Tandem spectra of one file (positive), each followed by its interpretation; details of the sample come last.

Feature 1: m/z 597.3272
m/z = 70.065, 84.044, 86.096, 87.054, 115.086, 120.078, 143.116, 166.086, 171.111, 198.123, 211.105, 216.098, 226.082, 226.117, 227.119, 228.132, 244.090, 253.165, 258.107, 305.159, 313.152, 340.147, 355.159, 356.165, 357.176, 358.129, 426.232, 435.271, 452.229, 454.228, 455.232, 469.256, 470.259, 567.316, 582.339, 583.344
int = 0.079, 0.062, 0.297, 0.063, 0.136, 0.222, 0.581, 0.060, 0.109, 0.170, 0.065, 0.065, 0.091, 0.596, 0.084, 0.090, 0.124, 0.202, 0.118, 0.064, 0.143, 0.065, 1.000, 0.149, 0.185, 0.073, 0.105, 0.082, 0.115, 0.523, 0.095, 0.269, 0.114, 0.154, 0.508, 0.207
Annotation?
By mass alone: 115.086 C5H11N2O+, 87.054 C3H7N2O+, 86.096 C5H12N+, 84.044 C4H6NO+, 70.065 C4H8N+. Often a marker: 86.096 (leucine or isoleucine immonium); isomers are possible. It comes off at 5.1 min.

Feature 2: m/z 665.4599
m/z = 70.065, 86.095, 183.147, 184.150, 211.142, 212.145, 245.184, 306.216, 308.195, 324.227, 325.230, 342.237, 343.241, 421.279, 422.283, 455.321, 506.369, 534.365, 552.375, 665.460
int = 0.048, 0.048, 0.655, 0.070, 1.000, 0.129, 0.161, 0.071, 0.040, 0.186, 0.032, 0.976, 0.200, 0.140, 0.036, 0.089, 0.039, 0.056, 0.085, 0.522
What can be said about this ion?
Likely formula C34H60N6O7 ([M+H]+, ion C34H61N6O7+). Class: Carboxylic acids and derivatives. It comes off at 4.9 min.
Annotated peaks: 665.460 = C34H61N6O7+ (precursor); 534.365 = C33H48N3O3+; 421.279 = C22H37N4O4+; 342.237 = C17H32N3O4+; 306.216 = C17H28N3O2+; 245.184 = C12H25N2O3+; 211.142 = C11H19N2O2+; 183.147 = C10H19N2O+; 86.095 = C5H12N+; 70.065 = C4H8N+

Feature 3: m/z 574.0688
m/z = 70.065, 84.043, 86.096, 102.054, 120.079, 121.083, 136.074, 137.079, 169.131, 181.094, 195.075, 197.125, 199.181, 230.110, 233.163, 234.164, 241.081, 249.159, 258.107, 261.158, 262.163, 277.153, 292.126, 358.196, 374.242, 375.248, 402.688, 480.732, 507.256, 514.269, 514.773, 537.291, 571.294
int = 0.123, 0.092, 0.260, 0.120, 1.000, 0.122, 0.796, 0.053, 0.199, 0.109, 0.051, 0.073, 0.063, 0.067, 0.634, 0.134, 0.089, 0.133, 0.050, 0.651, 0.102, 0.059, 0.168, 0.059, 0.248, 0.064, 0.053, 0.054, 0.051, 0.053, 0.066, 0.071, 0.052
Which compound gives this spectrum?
By mass alone: 120.079 C8H10N+, 102.054 C4H8NO2+, 86.096 C5H12N+, 70.065 C4H8N+. Often a marker: 120.079 (phenylalanine immonium), 86.096 (leucine or isoleucine immonium); isomers are possible. It comes off at 5.3 min.

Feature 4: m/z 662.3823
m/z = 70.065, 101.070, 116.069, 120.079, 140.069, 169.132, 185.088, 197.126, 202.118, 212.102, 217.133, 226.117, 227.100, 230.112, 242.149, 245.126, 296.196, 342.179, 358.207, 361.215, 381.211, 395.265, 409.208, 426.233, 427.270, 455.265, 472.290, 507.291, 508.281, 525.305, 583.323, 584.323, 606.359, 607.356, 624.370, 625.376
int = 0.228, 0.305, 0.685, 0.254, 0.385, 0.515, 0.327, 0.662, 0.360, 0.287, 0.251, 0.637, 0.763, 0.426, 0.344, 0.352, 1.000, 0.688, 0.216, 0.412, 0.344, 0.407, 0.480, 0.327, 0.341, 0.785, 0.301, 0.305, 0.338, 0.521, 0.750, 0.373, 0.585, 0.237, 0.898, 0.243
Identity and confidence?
By mass alone: 116.069 C5H10NO2+, 101.070 C4H9N2O+, 70.065 C4H8N+. Often a marker: 70.065 (proline immonium); isomers are possible. It comes off at 4.7 min.

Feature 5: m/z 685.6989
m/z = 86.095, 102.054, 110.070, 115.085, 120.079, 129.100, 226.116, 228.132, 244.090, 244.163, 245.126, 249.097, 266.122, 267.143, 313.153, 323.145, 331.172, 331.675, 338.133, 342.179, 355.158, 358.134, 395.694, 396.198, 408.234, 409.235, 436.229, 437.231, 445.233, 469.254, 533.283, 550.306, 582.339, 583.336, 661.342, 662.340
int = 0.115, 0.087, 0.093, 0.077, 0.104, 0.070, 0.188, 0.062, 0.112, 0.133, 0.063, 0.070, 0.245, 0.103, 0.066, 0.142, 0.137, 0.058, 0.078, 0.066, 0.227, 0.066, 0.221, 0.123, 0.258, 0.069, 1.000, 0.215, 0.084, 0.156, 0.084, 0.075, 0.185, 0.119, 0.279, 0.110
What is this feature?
By mass alone: 102.054 C4H8NO2+, 86.095 C5H12N+. It comes off at 4.9 min.

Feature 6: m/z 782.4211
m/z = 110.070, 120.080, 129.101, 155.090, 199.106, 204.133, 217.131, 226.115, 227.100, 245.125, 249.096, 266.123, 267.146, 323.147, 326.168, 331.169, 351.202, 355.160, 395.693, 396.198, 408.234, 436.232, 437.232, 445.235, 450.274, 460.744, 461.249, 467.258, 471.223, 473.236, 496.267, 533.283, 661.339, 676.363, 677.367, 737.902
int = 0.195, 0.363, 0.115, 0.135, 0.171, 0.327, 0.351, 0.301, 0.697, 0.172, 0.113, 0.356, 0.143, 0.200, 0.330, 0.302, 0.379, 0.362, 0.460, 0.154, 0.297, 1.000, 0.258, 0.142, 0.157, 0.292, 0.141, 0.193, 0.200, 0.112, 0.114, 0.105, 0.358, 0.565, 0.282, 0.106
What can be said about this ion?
By mass alone: 120.080 C8H10N+. Often a marker: 120.080 (phenylalanine immonium); isomers are possible. It comes off at 5.3 min.

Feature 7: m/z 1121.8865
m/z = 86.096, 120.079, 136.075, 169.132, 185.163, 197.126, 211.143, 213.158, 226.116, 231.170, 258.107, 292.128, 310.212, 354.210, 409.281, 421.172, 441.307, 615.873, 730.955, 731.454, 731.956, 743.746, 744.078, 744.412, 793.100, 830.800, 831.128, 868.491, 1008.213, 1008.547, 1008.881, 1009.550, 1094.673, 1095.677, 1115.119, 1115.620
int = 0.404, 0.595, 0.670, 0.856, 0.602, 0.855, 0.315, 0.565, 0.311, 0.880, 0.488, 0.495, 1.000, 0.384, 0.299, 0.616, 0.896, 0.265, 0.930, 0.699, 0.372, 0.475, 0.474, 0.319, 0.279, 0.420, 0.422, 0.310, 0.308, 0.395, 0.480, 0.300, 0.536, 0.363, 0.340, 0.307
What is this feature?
By mass alone: 120.079 C8H10N+, 86.096 C5H12N+. Often a marker: 120.079 (phenylalanine immonium), 86.096 (leucine or isoleucine immonium); isomers are possible. It comes off at 5.3 min.

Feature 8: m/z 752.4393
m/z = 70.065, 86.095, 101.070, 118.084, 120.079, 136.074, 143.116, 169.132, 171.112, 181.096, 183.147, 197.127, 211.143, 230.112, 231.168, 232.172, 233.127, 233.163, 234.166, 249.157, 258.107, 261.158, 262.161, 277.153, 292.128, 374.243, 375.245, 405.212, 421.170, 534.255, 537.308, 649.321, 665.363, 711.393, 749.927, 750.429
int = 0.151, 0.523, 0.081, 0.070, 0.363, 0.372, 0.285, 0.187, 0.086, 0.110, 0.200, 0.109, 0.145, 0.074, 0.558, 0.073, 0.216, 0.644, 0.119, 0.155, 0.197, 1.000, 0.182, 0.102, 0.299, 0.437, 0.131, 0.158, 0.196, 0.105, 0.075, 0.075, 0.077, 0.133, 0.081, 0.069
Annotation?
By mass alone: 101.070 C4H9N2O+, 86.095 C5H12N+, 70.065 C4H8N+. Often a marker: 86.095 (leucine or isoleucine immonium), 70.065 (proline immonium); isomers are possible. It comes off at 5.3 min.

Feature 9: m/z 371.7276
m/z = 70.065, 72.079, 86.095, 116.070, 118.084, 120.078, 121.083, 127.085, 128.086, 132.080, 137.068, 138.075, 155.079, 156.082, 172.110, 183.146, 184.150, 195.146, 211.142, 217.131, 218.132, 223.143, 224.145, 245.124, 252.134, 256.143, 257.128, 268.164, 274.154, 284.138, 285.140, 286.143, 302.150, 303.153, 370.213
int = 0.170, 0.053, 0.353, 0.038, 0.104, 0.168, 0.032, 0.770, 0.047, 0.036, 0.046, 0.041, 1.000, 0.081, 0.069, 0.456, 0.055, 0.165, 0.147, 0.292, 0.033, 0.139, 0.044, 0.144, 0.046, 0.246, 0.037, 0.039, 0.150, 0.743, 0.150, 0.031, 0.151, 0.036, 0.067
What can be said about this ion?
By mass alone: 86.095 C5H12N+, 70.065 C4H8N+. Often a marker: 86.095 (leucine or isoleucine immonium), 70.065 (proline immonium); isomers are possible. It comes off at 4.7 min.

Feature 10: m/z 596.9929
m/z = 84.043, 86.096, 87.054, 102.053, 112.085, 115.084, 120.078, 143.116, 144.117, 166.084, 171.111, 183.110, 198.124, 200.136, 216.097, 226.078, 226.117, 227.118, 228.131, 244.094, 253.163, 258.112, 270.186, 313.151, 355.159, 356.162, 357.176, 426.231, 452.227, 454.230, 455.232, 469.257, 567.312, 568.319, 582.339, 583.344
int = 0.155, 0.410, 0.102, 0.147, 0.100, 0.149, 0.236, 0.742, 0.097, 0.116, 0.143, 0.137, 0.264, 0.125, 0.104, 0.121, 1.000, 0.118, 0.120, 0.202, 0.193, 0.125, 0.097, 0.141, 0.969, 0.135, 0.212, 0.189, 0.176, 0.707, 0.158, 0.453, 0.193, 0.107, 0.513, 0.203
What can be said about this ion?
By mass alone: 102.053 C4H8NO2+, 87.054 C3H7N2O+, 86.096 C5H12N+, 84.043 C4H6NO+. Often a marker: 86.096 (leucine or isoleucine immonium), 84.043 (glutamate or glutamine fragment); isomers are possible. It comes off at 5.1 min.

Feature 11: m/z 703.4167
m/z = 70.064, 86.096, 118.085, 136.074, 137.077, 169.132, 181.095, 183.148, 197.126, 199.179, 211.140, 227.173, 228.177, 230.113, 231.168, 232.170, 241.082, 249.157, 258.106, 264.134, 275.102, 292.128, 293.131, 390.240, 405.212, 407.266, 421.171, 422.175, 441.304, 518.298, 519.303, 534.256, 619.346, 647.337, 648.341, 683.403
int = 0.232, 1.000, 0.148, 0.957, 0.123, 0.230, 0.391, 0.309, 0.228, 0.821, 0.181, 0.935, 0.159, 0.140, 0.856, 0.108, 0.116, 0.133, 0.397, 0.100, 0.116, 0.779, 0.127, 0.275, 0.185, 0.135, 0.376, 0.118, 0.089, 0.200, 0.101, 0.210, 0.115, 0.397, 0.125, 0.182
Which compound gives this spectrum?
Precursor loses HF to 683.403. By mass alone: 118.085 C5H12NO2+, 86.096 C5H12N+, 70.064 C4H8N+. Often a marker: 86.096 (leucine or isoleucine immonium), 70.064 (proline immonium); isomers are possible. It comes off at 5.1 min.

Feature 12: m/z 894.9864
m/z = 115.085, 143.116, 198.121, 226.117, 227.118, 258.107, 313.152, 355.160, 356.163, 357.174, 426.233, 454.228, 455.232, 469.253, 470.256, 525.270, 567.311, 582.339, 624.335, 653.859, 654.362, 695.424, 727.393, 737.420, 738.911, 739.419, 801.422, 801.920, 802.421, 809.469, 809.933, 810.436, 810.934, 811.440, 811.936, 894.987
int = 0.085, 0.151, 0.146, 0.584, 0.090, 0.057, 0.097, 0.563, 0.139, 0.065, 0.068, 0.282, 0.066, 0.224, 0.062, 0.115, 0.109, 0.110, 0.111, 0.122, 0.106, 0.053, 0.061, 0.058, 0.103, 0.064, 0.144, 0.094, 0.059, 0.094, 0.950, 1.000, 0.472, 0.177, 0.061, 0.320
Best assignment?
By mass alone: 115.085 C5H11N2O+. It comes off at 5.1 min.

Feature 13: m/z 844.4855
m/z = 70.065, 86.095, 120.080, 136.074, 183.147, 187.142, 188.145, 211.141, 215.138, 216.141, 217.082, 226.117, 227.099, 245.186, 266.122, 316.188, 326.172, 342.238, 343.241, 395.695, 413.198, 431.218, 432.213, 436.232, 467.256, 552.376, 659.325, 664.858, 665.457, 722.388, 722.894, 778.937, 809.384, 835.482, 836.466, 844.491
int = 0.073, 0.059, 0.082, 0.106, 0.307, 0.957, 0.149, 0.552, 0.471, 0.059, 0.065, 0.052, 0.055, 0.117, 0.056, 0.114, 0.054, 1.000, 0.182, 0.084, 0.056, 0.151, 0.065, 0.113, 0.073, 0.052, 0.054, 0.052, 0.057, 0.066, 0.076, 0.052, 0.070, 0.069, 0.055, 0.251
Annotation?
By mass alone: 120.080 C8H10N+, 86.095 C5H12N+, 70.065 C4H8N+. It comes off at 5.1 min.

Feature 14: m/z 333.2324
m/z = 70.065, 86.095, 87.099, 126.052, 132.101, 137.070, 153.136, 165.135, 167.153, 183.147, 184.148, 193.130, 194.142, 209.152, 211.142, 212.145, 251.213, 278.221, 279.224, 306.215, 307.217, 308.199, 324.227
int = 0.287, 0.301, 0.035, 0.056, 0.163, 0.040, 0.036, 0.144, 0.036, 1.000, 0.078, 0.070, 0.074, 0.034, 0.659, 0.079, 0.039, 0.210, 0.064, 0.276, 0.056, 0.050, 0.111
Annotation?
By mass alone: 86.095 C5H12N+, 70.065 C4H8N+. Often a marker: 86.095 (leucine or isoleucine immonium), 70.065 (proline immonium); isomers are possible. It comes off at 4.9 min.

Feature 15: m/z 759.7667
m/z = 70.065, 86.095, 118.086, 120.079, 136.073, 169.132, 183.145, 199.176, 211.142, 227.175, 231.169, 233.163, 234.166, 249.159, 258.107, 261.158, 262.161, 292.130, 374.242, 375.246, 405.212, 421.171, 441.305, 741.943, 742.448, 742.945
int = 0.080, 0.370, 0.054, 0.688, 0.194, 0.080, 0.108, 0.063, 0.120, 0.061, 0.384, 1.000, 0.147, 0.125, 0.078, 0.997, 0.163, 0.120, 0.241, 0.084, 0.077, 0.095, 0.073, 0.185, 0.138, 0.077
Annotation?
By mass alone: 118.086 C5H12NO2+, 86.095 C5H12N+, 70.065 C4H8N+. Often a marker: 86.095 (leucine or isoleucine immonium); isomers are possible. Ranked ion formulas (unconfirmed): C50H99N2O2+ (54% of fragment height). It comes off at 5.3 min.

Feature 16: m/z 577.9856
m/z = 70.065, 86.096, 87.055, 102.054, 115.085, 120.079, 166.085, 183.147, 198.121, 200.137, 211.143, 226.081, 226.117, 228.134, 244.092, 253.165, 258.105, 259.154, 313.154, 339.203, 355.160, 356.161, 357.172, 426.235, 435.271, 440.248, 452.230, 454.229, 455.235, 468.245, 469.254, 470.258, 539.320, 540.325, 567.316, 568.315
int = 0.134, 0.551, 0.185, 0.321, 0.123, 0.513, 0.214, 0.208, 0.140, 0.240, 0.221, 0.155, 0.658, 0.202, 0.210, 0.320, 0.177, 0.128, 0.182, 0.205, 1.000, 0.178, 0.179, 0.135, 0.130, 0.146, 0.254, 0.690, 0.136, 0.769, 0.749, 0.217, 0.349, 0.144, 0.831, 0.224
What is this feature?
By mass alone: 120.079 C8H10N+, 115.085 C5H11N2O+, 102.054 C4H8NO2+, 87.055 C3H7N2O+, 86.096 C5H12N+, 70.065 C4H8N+. Often a marker: 120.079 (phenylalanine immonium), 86.096 (leucine or isoleucine immonium); isomers are possible. It comes off at 5.0 min.

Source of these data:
Source given for the study: food metagenome
Mass spectrometer: maXis
Extract: ethanol extraction
Beverage category: milk_cow
Material: whole milk
Method: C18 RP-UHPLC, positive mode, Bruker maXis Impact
Title: GFOP beverage
Repository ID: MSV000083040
